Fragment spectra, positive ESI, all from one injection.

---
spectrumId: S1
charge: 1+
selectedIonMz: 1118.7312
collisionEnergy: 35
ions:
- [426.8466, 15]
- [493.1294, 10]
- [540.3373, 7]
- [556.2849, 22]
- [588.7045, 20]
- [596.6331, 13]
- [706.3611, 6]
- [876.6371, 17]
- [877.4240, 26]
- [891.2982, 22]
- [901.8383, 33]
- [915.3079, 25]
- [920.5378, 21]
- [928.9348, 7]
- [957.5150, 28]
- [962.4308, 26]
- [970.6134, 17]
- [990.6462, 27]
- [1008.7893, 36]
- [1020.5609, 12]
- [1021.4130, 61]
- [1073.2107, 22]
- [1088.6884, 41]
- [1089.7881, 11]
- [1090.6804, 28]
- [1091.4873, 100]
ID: Ion formula probably C60H96N9O11+. Another ion of the same compound would help confirm this. Much of the strong signal is not assigned to this ion. Retention 45.7 min.

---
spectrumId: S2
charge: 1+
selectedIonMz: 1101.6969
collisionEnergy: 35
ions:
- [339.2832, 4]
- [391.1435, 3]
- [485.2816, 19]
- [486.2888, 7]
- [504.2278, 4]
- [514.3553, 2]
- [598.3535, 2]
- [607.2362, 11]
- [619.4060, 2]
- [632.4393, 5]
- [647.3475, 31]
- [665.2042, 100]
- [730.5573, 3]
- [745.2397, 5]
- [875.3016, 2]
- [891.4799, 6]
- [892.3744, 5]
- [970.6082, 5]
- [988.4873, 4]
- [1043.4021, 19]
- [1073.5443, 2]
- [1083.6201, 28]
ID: [M+H]+ of C60H92N8O11; a weak lead is Aureobasidin A, CCC(C)C1NC(=O)C2CCCN2C(=O)C(Cc2ccccc2)N(C)C(=O)C(Cc2ccccc2)NC(=O)C(C(C)C)N(C)C(=O)C(C(C)CC)OC(=O)C(C(C)(C)O)N(C)C(=O)C(CC(C)C)NC(=O)C(C(C)C)N(C)C1=O or something close to it. A better scan would help confirm this. Retention 45.6 min.
Structure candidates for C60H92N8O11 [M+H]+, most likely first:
- Aureobasidin A, CCC(C)C1NC(=O)C2CCCN2C(=O)C(Cc2ccccc2)N(C)C(=O)C(Cc2ccccc2)NC(=O)C(C(C)C)N(C)C(=O)C(C(C)CC)OC(=O)C(C(C)(C)O)N(C)C(=O)C(CC(C)C)NC(=O)C(C(C)C)N(C)C1=O 52%
- CCC(C)C1OC(=O)C(C(C)(C)O)N(C)C(=O)C(CC(C)C)NC(=O)C(C(C)C)N(C)C(=O)C(CC(C)C)NC(=O)C2CCCN2C(=O)C(Cc2ccccc2)N(C)C(=O)C(Cc2ccccc2)NC(=O)C(C(C)C)N(C)C1=O 6%
- something else 42%
Fragment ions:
- m/z 891.4799 C47H67N6O11+
- m/z 339.2832 C12H35N8O3+

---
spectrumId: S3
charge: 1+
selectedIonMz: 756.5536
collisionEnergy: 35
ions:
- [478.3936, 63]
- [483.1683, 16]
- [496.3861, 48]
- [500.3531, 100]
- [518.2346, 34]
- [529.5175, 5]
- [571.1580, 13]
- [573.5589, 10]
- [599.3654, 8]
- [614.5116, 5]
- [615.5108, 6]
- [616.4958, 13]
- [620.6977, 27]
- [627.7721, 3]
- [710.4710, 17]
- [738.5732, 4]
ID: Ion formula probably C42H79NO8P+. Retention 45.6 min.
Fragment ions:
- m/z 616.4958 C38H66NO5+
- m/z 615.5108 C36H72O5P+
- m/z 599.3654 C32H56O8P+
- m/z 573.5589 C39H73O2+
- m/z 529.5175 C33H69O4+
- m/z 500.3531 C27H51NO5P+

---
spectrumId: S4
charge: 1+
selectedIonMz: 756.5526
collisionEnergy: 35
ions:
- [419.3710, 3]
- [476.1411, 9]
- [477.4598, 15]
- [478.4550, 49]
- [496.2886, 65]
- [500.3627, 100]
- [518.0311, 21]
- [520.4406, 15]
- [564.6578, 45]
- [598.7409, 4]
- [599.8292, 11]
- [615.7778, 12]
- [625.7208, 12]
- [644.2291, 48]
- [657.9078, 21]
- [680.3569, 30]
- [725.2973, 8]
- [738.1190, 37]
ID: Ion formula probably C42H79NO8P+. A better scan would help confirm this. Retention 45.6 min.

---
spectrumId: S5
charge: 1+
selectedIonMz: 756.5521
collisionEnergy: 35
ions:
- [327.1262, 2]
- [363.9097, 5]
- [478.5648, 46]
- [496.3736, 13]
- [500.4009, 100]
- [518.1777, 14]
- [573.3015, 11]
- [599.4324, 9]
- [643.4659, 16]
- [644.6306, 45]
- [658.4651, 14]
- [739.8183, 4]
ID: Ion formula probably C42H79NO8P+. Retention 45.7 min.
Fragment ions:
- m/z 658.4651 C39H65NO5P+
- m/z 643.4659 C36H68O7P+
- m/z 496.3736 C25H55NO6P+

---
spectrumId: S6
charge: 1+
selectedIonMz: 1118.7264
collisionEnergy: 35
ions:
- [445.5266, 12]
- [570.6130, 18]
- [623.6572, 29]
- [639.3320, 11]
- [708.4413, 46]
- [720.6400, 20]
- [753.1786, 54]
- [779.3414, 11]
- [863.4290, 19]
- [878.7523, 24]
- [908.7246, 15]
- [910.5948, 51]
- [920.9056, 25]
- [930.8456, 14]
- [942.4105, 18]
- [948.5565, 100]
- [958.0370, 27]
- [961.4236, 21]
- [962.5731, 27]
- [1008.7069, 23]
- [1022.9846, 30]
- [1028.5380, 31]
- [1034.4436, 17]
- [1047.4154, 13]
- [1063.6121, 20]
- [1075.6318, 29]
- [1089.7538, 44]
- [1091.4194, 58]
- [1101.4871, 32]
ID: Ion formula probably C60H96N9O11+. Another ion of the same compound would help confirm this. Much of the strong signal is not assigned to this ion. Retention 45.7 min.

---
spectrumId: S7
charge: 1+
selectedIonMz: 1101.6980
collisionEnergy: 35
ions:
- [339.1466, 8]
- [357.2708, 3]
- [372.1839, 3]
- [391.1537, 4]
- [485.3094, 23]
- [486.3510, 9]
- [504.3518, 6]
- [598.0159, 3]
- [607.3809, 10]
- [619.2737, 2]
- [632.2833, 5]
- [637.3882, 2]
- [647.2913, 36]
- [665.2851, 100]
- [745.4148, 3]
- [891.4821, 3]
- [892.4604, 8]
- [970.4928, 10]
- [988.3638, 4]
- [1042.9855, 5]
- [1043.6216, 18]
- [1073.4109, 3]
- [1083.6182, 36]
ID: [M+H]+ of C60H92N8O11; a weak lead is Aureobasidin A, CCC(C)C1NC(=O)C2CCCN2C(=O)C(Cc2ccccc2)N(C)C(=O)C(Cc2ccccc2)NC(=O)C(C(C)C)N(C)C(=O)C(C(C)CC)OC(=O)C(C(C)(C)O)N(C)C(=O)C(CC(C)C)NC(=O)C(C(C)C)N(C)C1=O or something close to it. Retention 45.7 min.
Structure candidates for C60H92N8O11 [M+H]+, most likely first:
- Aureobasidin A, CCC(C)C1NC(=O)C2CCCN2C(=O)C(Cc2ccccc2)N(C)C(=O)C(Cc2ccccc2)NC(=O)C(C(C)C)N(C)C(=O)C(C(C)CC)OC(=O)C(C(C)(C)O)N(C)C(=O)C(CC(C)C)NC(=O)C(C(C)C)N(C)C1=O 56%
- something else 44%
Fragment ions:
- m/z 1043.6216 C56H83N8O11+

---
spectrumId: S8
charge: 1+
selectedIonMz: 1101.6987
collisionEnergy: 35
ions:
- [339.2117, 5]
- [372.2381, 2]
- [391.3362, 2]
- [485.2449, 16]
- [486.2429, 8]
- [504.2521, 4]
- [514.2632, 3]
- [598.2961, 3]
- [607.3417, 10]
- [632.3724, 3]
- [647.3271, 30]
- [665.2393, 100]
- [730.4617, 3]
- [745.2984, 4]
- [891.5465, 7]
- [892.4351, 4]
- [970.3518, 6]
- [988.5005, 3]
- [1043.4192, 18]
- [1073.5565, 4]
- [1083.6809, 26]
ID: [M+H]+ of C60H92N8O11; a weak lead is Aureobasidin A, CCC(C)C1NC(=O)C2CCCN2C(=O)C(Cc2ccccc2)N(C)C(=O)C(Cc2ccccc2)NC(=O)C(C(C)C)N(C)C(=O)C(C(C)CC)OC(=O)C(C(C)(C)O)N(C)C(=O)C(CC(C)C)NC(=O)C(C(C)C)N(C)C1=O or something close to it. A better scan would help confirm this. Retention 45.7 min.
Structure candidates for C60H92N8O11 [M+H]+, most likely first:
- Aureobasidin A, CCC(C)C1NC(=O)C2CCCN2C(=O)C(Cc2ccccc2)N(C)C(=O)C(Cc2ccccc2)NC(=O)C(C(C)C)N(C)C(=O)C(C(C)CC)OC(=O)C(C(C)(C)O)N(C)C(=O)C(CC(C)C)NC(=O)C(C(C)C)N(C)C1=O 52%
- CCC(C)C1OC(=O)C(C(C)(C)O)N(C)C(=O)C(CC(C)C)NC(=O)C(C(C)C)N(C)C(=O)C(CC(C)C)NC(=O)C2CCCN2C(=O)C(Cc2ccccc2)N(C)C(=O)C(Cc2ccccc2)NC(=O)C(C(C)C)N(C)C1=O 7%
- something else 41%
Fragment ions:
- m/z 1083.6809 C60H91N8O10+
- m/z 665.2393 C33H37N4O11+

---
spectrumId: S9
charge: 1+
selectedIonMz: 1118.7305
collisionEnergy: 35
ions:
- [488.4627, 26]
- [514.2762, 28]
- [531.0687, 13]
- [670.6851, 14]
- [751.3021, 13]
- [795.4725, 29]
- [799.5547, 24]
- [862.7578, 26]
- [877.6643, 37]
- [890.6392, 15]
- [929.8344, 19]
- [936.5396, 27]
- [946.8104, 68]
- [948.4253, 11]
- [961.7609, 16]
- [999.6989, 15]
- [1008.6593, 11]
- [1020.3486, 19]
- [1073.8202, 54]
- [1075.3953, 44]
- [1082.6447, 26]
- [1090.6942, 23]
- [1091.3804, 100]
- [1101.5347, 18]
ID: Ion formula probably C60H96N9O11+. Another ion of the same compound would help confirm this. Much of the strong signal is not assigned to this ion. Retention 45.8 min.

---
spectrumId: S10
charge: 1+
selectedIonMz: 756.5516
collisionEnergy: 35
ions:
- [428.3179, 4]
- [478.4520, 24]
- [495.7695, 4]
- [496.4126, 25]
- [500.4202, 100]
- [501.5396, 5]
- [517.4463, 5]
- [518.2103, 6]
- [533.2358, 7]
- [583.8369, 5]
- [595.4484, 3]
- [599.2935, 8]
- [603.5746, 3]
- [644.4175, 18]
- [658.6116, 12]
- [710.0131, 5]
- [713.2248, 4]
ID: Ion formula probably C42H79NO8P+. Retention 45.7 min.
Fragment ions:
- m/z 501.5396 C36H69+
- m/z 500.4202 C29H59NO3P+
- m/z 496.4126 C26H59NO5P+

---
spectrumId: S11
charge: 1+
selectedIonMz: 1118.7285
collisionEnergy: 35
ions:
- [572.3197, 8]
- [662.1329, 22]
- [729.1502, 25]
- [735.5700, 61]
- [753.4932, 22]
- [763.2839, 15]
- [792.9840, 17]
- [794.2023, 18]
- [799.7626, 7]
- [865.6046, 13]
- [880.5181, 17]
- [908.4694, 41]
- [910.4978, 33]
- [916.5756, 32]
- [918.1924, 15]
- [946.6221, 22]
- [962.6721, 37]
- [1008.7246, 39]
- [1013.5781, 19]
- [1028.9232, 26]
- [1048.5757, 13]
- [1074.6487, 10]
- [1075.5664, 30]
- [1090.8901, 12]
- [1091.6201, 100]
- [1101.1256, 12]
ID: Ion formula probably C60H96N9O11+. Another ion of the same compound would help confirm this. Much of the strong signal is not assigned to this ion. Retention 45.7 min.

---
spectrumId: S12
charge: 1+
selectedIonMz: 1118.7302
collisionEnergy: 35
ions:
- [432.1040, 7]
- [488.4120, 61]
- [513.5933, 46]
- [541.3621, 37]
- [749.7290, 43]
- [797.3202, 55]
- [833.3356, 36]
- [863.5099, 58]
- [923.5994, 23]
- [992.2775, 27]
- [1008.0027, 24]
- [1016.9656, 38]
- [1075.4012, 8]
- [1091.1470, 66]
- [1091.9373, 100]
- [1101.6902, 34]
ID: Ion formula probably C60H96N9O11+. Another ion of the same compound would help confirm this. Much of the strong signal is not assigned to this ion. Retention 45.6 min.

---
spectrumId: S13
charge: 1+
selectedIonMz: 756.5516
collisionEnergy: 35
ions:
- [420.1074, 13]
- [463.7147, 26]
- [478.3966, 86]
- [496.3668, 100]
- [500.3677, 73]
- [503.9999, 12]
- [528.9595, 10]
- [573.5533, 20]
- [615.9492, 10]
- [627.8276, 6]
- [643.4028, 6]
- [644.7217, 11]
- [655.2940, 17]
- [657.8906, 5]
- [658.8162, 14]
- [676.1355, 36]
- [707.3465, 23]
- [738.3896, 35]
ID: Ion formula probably C42H79NO8P+. Retention 45.6 min.
Fragment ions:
- m/z 500.3677 C24H55NO7P+

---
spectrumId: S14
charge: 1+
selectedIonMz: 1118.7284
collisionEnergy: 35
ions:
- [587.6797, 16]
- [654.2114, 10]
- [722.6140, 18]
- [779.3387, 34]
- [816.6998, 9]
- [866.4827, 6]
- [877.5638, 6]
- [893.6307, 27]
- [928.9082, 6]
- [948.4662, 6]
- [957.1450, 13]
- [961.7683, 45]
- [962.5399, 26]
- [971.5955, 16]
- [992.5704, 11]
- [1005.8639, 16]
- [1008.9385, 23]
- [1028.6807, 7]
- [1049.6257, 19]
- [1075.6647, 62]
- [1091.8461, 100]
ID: Ion formula probably C60H96N9O11+. Another ion of the same compound would help confirm this. Retention 45.5 min.
Fragment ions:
- m/z 962.5399 C49H72N9O11+
- m/z 779.3387 C37H47N8O11+
- m/z 654.2114 C29H32N7O11+

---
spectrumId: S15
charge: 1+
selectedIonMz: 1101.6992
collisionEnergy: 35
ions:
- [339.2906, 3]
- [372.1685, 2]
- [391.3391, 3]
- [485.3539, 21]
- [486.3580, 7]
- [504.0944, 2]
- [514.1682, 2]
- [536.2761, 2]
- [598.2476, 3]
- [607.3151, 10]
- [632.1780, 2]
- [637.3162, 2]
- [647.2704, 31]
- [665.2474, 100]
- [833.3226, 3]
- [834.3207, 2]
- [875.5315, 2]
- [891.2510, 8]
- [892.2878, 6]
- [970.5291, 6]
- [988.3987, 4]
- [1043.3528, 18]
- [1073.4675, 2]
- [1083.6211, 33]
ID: [M+H]+ of C60H92N8O11; a weak lead is Aureobasidin A, CCC(C)C1NC(=O)C2CCCN2C(=O)C(Cc2ccccc2)N(C)C(=O)C(Cc2ccccc2)NC(=O)C(C(C)C)N(C)C(=O)C(C(C)CC)OC(=O)C(C(C)(C)O)N(C)C(=O)C(CC(C)C)NC(=O)C(C(C)C)N(C)C1=O or something close to it. A better scan would help confirm this. Retention 45.6 min.
Structure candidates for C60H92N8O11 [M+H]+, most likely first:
- Aureobasidin A, CCC(C)C1NC(=O)C2CCCN2C(=O)C(Cc2ccccc2)N(C)C(=O)C(Cc2ccccc2)NC(=O)C(C(C)C)N(C)C(=O)C(C(C)CC)OC(=O)C(C(C)(C)O)N(C)C(=O)C(CC(C)C)NC(=O)C(C(C)C)N(C)C1=O 52%
- CCC(C)C1OC(=O)C(C(C)(C)O)N(C)C(=O)C(CC(C)C)NC(=O)C(C(C)C)N(C)C(=O)C(CC(C)C)NC(=O)C2CCCN2C(=O)C(Cc2ccccc2)N(C)C(=O)C(Cc2ccccc2)NC(=O)C(C(C)C)N(C)C1=O 6%
- something else 42%
Fragment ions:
- m/z 665.2474 C33H37N4O11+

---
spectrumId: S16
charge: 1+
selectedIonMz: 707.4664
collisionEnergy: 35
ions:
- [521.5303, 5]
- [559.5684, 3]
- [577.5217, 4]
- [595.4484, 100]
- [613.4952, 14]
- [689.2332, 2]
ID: A weak lead: PA 35:3, C38H69O8P, [M+Na]+. Another ion of the same compound would help confirm this. Retention 45.5 min.
Fragment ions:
- m/z 577.5217 C37H69O4+
- m/z 521.5303 C35H69O2+

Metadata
Species named by the depositors: Brassica oleracea var. capitata
Instrument: LTQ-FT (Thermo Fisher Scientific)
Sample metadata: tissue: leaf; organism: Brassica oleracea var. capitata; cultivar: Satsuki Jouou
Study: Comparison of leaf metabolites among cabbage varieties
